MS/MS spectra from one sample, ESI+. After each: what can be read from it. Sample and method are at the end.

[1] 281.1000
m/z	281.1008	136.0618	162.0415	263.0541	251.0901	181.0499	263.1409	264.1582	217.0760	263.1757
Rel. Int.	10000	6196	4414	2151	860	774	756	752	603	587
ion	precursor	C5H6N5+ loss of C5H7NO4	C6H4N5O+ loss of C4H9NO3	-	-	-	-	-	-	-
Tentatively 3-hydroxy-2-(7H-purin-6-ylcarbamoylamino)butanoic acid, CC(O)C(NC(=O)Nc1ncnc2nc[nH]c12)C(=O)O (C10H12N6O4, [M+H]+). Elutes at 0.8 min.
Candidates for C10H12N6O4 [M+H]+, with the chance of each: 3-hydroxy-2-(7H-purin-6-ylcarbamoylamino)butanoic acid, CC(O)C(NC(=O)Nc1ncnc2nc[nH]c12)C(=O)O: 53%; something else: 47%

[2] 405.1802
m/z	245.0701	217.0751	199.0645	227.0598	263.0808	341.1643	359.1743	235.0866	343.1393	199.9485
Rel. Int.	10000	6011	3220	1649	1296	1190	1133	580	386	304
Precursor loses CH2O2 to 359.1743, CH2O2 + H2O to 341.1643. Ranked ion formulas (unconfirmed): C16H29N4O6S+ (89% of fragment height); C15H35O8P2+ (89% of fragment height). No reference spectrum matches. Elutes at 0.8 min.

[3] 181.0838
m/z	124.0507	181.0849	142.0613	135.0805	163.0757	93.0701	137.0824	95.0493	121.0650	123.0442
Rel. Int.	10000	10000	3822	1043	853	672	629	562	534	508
Ion formula probably C8H14NaO3+. This ion alone may not settle the call. Elutes at 0.9 min.

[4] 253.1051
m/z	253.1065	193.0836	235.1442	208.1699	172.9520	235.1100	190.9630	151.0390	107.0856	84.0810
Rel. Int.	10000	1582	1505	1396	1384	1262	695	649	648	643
Precursor loses C2H4O2 to 193.0836. By mass alone: 107.0856 C8H11+, 84.0810 C5H10N+. No confident formula. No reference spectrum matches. Elutes at 0.9 min.

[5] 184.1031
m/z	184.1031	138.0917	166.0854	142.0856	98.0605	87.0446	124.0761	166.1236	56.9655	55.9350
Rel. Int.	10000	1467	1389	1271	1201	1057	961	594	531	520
No confident formula. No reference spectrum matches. Elutes at 0.9 min.

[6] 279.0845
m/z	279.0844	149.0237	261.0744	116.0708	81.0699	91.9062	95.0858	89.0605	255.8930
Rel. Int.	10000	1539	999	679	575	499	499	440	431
ion	precursor	C8H5O3+ loss of C4H11NaO3	C12H14NaO5+ loss of H2O	-	C6H9+ loss of C6H7NaO6	-	C7H11+ loss of C5H5NaO6	C4H9O2+ loss of C8H7NaO4	-
Ion formula probably C12H16NaO6+. This scan alone may not settle the call. Elutes at 0.9 min.

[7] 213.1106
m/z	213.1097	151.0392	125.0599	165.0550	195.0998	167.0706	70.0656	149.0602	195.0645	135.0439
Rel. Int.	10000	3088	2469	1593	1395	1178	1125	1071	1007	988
Precursor loses H2O to 195.0998. By mass alone: 167.0706 C9H11O3+, 125.0599 C7H9O2+, 70.0656 C4H8N+. No confident formula. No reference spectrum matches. Elutes at 0.9 min.

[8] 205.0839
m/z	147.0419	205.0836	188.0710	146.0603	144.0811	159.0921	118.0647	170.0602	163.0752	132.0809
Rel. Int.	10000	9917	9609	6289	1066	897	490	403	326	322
Ion formula probably C10H14NaO3+. This scan alone may not settle the call. Elutes at 1.0 min.

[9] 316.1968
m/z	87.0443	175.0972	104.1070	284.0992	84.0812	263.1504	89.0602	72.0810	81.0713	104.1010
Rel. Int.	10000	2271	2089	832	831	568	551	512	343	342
By mass alone: 104.1070 C5H14NO+, 89.0602 C4H9O2+, 87.0443 C4H7O2+, 84.0812 C5H10N+, 72.0810 C4H10N+. No confident formula. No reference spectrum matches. Elutes at 1.0 min.

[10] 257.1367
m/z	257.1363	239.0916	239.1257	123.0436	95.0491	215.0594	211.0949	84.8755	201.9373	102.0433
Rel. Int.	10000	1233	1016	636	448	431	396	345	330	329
Precursor loses H2O to 239.1257, C2H6O to 211.0949. By mass alone: 95.0491 C6H7O+. No confident formula. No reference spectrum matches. Elutes at 1.0 min.

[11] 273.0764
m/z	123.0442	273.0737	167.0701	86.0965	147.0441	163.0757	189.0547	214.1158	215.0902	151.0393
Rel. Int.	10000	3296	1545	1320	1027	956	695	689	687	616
By mass alone: 123.0442 C7H7O2+, 86.0965 C5H12N+. No confident formula. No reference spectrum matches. Elutes at 1.0 min.

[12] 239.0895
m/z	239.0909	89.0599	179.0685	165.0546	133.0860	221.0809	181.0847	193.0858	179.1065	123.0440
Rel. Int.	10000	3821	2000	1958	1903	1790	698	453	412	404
Precursor loses C2H4O2 to 179.0685. By mass alone: 133.0860 C6H13O3+, 123.0440 C7H7O2+, 89.0599 C4H9O2+. Ranked ion formulas (unconfirmed): C10H16NaO5+ (65% of fragment height). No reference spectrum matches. Elutes at 1.0 min.

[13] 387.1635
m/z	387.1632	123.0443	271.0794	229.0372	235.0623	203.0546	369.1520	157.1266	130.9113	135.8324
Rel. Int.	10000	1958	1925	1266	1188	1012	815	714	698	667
Ion formula probably C16H28NaO9+. This scan alone may not settle the call. Elutes at 1.1 min.

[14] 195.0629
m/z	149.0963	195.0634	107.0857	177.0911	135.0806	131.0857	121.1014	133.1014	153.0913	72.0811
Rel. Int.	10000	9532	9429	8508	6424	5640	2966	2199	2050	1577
No confident formula. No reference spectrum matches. Elutes at 1.1 min.

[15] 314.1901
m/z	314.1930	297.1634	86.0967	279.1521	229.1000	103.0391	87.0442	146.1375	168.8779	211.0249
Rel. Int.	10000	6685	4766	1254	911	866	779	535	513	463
Precursor loses NH3 to 297.1634. Ranked ion formulas (unconfirmed): C23H24N+ (43% of fragment height); C15H28N3O2S+ (66% of fragment height). Assuming C23H24N+: fragments: 297.1634 C23H21+, 86.0967 C5H12N+. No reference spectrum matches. Elutes at 1.1 min.

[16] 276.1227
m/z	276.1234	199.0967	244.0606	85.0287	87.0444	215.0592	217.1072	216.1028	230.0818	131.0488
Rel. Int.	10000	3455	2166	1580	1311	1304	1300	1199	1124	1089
Precursor loses C2H6O to 230.0818, C2H4O2 to 216.1028. By mass alone: 87.0444 C4H7O2+, 85.0287 C4H5O2+. No confident formula. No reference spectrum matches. Elutes at 1.2 min.

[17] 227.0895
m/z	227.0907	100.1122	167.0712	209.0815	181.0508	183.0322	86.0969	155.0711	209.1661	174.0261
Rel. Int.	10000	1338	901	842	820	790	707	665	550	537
No confident formula. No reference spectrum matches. Elutes at 1.2 min.

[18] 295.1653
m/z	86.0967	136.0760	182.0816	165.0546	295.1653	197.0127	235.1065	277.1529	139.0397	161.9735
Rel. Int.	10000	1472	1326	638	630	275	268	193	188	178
ion	C5H12N+	C8H10NO+ loss of C7H13NO3	C9H12NO3+ loss of C6H11NO	C9H9O3+ loss of C6H14N2O	precursor	-	-	-	-	-
[M+H]+ of C15H22N2O4; a weak lead is H-Leu-Tyr-OH, CC(C)CC(N)C(=O)NC(Cc1ccc(O)cc1)C(=O)O or something close to it. Class: Carboxylic acids and derivatives. Elutes at 1.2 min.
Candidates for C15H22N2O4 [M+H]+, with the chance of each: H-Leu-Tyr-OH, CC(C)CC(N)C(=O)NC(Cc1ccc(O)cc1)C(=O)O: 65%; Ile-Tyr, CCC(C)C(N)C(=O)NC(Cc1ccc(O)cc1)C(=O)O: 11%; something else: 24%

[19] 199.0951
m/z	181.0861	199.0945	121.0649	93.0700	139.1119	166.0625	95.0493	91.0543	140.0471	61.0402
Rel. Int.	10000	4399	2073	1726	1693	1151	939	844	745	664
By mass alone: 139.1119 C9H15O+, 121.0649 C8H9O+, 95.0493 C6H7O+, 93.0700 C7H9+, 91.0543 C7H7+. No confident formula. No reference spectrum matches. Elutes at 1.2 min.

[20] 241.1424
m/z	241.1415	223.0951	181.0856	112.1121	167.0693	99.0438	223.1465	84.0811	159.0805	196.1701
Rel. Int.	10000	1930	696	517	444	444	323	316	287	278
By mass alone: 112.1121 C7H14N+, 99.0438 C5H7O2+, 84.0811 C5H10N+. No confident formula. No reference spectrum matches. Elutes at 1.2 min.

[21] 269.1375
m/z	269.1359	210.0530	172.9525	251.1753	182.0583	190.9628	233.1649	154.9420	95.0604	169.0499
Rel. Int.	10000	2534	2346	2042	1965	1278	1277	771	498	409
By mass alone: 169.0499 C8H9O4+, 95.0604 C5H7N2+. No confident formula. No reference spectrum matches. Elutes at 1.2 min.

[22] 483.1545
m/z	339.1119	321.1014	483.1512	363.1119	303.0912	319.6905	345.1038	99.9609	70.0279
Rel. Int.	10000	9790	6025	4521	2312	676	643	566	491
Precursor loses C6H10O5 to 321.1014, C6H12O6 to 303.0912. Ranked ion formulas (unconfirmed): C28H23N2O6+ (83% of fragment height); C20H27N4O8S+ (94% of fragment height). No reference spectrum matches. Elutes at 1.3 min.

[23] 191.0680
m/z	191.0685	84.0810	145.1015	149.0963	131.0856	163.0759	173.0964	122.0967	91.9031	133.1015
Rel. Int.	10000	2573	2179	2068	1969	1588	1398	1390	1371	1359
By mass alone: 84.0810 C5H10N+. No confident formula. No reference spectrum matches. Elutes at 1.3 min.

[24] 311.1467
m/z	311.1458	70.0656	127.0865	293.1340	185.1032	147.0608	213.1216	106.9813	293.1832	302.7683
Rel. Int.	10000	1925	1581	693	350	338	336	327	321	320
By mass alone: 127.0865 C6H11N2O+, 70.0656 C4H8N+. No confident formula. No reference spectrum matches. Elutes at 1.4 min.

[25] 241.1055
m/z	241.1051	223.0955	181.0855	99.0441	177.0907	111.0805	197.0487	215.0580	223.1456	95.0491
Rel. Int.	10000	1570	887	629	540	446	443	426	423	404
ion	precursor	-	C10H13O3+ loss of H5NaO2	C5H7O2+ loss of C5H11NaO3	-	C7H11O+ loss of C3H7NaO4	-	-	-	C6H7O+ loss of C4H11NaO4
Ion formula probably C10H18NaO5+. This scan alone may not settle the call. Elutes at 1.4 min.

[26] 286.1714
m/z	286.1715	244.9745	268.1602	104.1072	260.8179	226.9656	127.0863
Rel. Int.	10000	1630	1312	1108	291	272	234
Precursor loses H2O to 268.1602. No confident formula. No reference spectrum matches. Elutes at 1.4 min.

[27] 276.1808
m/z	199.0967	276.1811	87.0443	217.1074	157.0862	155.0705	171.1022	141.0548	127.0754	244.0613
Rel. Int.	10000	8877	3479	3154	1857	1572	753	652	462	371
ion	C10H15O4+ loss of C3H11NO	precursor	C4H7O2+ loss of C9H19NO3	C10H17O5+ loss of C3H9N	C8H13O3+ loss of C5H13NO2	-	C9H15O3+ loss of C4H11NO2	C7H9O3+ loss of C6H17NO2	C7H11O2+ loss of C6H15NO3	-
Likely formula C13H26NO5 ([M]+, ion C13H26NO5+). Elutes at 1.4 min.
Candidates for C13H26NO5 [M]+, with the chance of each: C[N+](C)(C)CCOC(=O)CC(O)CCCCC(=O)O (in silico): 13%; something else: 87%

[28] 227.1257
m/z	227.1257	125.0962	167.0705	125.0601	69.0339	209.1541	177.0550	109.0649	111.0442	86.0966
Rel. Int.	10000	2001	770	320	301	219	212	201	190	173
By mass alone: 167.0705 C9H11O3+, 86.0966 C5H12N+. No confident formula. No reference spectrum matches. Elutes at 1.5 min.

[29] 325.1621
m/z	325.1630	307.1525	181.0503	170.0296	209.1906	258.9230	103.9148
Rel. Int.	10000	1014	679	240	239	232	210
Ion formula probably C15H26NaO6+. Elutes at 1.5 min.

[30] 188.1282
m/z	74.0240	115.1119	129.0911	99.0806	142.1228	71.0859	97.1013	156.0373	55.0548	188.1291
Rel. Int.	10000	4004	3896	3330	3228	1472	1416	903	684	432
ion	C2H4NO2+ loss of C7H14O	C7H15O+ loss of C2H3NO2	C7H13O2+ loss of C2H5NO	C6H11O+ loss of C3H7NO2	C8H16NO+ loss of CH2O2	C5H11+ loss of C4H7NO3	C7H13+ loss of C2H5NO3	-	C4H7+ loss of C5H11NO3	precursor
Tentatively 2-amino-4-oxononanoic acid, CCCCCC(=O)CC(N)C(=O)O (C9H17NO3, [M+H]+). Elutes at 1.5 min.
Candidates for C9H17NO3 [M+H]+, with the chance of each: 2-amino-4-oxononanoic acid, CCCCCC(=O)CC(N)C(=O)O: 68%; something else: 32%

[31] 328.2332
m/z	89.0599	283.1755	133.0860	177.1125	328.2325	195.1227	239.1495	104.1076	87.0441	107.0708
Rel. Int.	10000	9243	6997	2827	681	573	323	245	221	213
ion	C4H9O2+	C12H27O7+ loss of C2H7N	C6H13O3+ loss of C8H21NO4	C8H17O4+ loss of C6H17NO3	precursor	C8H19O5+ loss of C6H15NO2	-	-	-	-
Tentatively CCOCCOCCOCCOCCOCCOCCO (C14H30O7, [M+NH4]+). Class: Organooxygen compounds. Elutes at 1.5 min.
Candidates for C14H30O7 [M+NH4]+, with the chance of each: CCOCCOCCOCCOCCOCCOCCO: 63%; something else: 37%

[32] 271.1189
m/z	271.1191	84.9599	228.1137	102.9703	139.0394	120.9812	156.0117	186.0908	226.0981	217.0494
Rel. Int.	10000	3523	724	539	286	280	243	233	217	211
Precursor loses HNCO to 228.1137. By mass alone: 139.0394 C7H7O3+. No confident formula. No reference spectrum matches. Elutes at 1.5 min.

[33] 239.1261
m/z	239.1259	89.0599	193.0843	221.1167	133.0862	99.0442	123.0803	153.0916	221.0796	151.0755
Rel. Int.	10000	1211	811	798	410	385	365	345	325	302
ion	precursor	C4H9O2+ loss of C7H11NaO2	C9H14NaO3+ loss of C2H6O	-	C6H13O3+ loss of C5H7NaO	C5H7O2+ loss of C6H13NaO2	C8H11O+ loss of C3H9NaO3	C9H13O2+ loss of C2H7NaO2	-	C9H11O2+ loss of C2H9NaO2
Likely formula C11H20O4 ([M+Na]+, ion C11H20NaO4+). This scan alone may not settle the call. Elutes at 1.6 min.

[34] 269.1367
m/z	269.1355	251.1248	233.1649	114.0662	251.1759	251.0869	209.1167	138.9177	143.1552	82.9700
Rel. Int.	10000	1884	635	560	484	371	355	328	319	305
Ion formula probably C12H22NaO5+. This scan alone may not settle the call. Elutes at 1.6 min.

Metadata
Source: Homo sapiens
Instrument: Q Exactive
Sample: treatment: bacteriophage therapy with antibiotics; extract: methanol-water (4:1); time: day 5; method: C18 reverse phase, positive ESI, Q Exactive; clinical group: Staphylococcus aureus device infection; material: saliva swab
Data set: Bacteriophage
